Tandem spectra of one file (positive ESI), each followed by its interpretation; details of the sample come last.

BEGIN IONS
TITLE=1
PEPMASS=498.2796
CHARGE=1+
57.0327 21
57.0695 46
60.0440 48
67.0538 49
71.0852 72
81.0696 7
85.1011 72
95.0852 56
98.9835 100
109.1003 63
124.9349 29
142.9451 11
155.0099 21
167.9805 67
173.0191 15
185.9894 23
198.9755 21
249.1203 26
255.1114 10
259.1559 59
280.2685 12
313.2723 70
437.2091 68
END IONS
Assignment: Tentatively the lipid LPS 16:0 (C22H44NO9P, [M+H]+). Estimated probability 0.58. Elutes at 10.6 min.
Peak assignments: 57.0327 C3H5O+; 57.0695 C4H9+; 60.0440 C2H6NO+; 67.0538 C5H7+; 71.0852 C5H11+; 81.0696 C6H9+; 85.1011 C6H13+; 95.0852 C7H11+; 98.9835 H4O4P+; 109.1003 C8H13+; 155.0099 C3H8O5P+; 259.1559 C16H21NO2+•; 313.2723 C19H37O3+

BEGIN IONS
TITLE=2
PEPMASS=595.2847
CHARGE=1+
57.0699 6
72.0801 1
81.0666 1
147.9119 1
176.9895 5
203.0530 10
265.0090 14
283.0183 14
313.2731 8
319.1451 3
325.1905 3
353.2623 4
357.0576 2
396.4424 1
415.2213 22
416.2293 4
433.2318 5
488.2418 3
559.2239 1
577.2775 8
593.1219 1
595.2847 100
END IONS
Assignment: Likely the lipid LPI 16:0 (C25H49O12P, [M+Na]+). Estimated probability 0.80. Elutes at 10.6 min.
Peak assignments: 57.0699 C4H9+; 203.0530 C6H12NaO6+; 283.0183 C6H13NaO9P+; 313.2731 C19H37O3+; 357.0576 C11H18O11P+; 415.2213 C19H37NaO6P+; 433.2318 C19H39NaO7P+; 595.2847 C25H49NaO12P+ (precursor)

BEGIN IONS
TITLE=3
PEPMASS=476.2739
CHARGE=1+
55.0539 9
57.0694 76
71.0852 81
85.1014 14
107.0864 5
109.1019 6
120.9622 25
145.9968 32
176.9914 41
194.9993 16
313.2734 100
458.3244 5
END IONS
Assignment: Tentatively the lipid LPE 16:0 (C21H44NO7P, [M+Na]+). This scan alone may not settle the call. Estimated probability 0.57. Elutes at 10.6 min.
Peak assignments: 55.0539 C4H7+; 57.0694 C4H9+; 71.0852 C5H11+; 85.1014 C6H13+; 109.1019 C8H13+; 145.9968 C2H6NNaO3P+; 176.9914 C3H7NaO5P+; 313.2734 C19H37O3+

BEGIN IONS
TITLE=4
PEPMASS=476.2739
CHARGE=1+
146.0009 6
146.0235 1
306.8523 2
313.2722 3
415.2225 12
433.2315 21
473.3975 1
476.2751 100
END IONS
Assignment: Tentatively the lipid LPE 16:0 (C21H44NO7P, [M+Na]+). Estimated probability 0.59. Elutes at 10.6 min.
Peak assignments: 313.2722 C19H37O3+; 415.2225 C19H37NaO6P+; 433.2315 C19H39NaO7P+; 476.2751 C21H44NNaO7P+ (precursor)

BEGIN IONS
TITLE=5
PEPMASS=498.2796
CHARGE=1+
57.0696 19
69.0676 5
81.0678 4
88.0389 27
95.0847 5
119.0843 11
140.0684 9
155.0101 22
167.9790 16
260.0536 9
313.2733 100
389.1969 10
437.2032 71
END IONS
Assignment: Tentatively the lipid LPS 16:0 (C22H44NO9P, [M+H]+). Estimated probability 0.51. Elutes at 10.6 min.
Peak assignments: 57.0696 C4H9+; 88.0389 C3H6NO2+; 95.0847 C7H11+; 119.0843 C9H11+; 155.0101 C3H8O5P+; 313.2733 C19H37O3+

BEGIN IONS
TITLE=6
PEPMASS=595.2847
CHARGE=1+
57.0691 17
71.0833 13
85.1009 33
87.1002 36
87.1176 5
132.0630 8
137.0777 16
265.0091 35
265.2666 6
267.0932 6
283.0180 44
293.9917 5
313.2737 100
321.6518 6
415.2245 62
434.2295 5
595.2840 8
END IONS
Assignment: Likely the lipid LPI 16:0 (C25H49O12P, [M+Na]+). Estimated probability 0.78. Elutes at 10.6 min.
Peak assignments: 57.0691 C4H9+; 85.1009 C6H13+; 87.1176 C6H15+; 283.0180 C6H13NaO9P+; 313.2737 C19H37O3+; 595.2840 C25H49NaO12P+ (precursor)

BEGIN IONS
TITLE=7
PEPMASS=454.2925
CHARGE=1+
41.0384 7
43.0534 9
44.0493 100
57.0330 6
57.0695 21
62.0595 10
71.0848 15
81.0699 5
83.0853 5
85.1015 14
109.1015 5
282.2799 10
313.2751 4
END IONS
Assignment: Tentatively the lipid LPE 16:0 (C21H44NO7P, [M+H]+). Estimated probability 0.61. Elutes at 10.6 min.
Peak assignments: 41.0384 C3H5+; 43.0534 C3H7+; 44.0493 C2H6N+; 57.0330 C3H5O+; 57.0695 C4H9+; 62.0595 C2H8NO+; 71.0848 C5H11+; 81.0699 C6H9+; 83.0853 C6H11+; 85.1015 C6H13+; 109.1015 C8H13+; 282.2799 C18H36NO+

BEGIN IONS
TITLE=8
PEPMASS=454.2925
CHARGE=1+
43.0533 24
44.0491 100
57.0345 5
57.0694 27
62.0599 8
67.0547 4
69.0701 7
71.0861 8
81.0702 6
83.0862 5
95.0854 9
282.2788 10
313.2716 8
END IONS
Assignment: Tentatively the lipid LPE 16:0 (C21H44NO7P, [M+H]+). Estimated probability 0.61. Elutes at 10.6 min.
Peak assignments: 43.0533 C3H7+; 44.0491 C2H6N+; 57.0694 C4H9+; 62.0599 C2H8NO+; 67.0547 C5H7+; 69.0701 C5H9+; 71.0861 C5H11+; 81.0702 C6H9+; 83.0862 C6H11+; 95.0854 C7H11+; 282.2788 C18H36NO+; 313.2716 C19H37O3+

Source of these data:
Organism: Aspergillus section Flavi
MS platform: Agilent Quadrupole Time-of-Flight LC/MS
This injection: medium: Czapek yeast agar (CYA); extract: isopropanol:ethyl acetate (1:3) with 1% formic acid; material: agar culture plugs; time: 7 days
Title: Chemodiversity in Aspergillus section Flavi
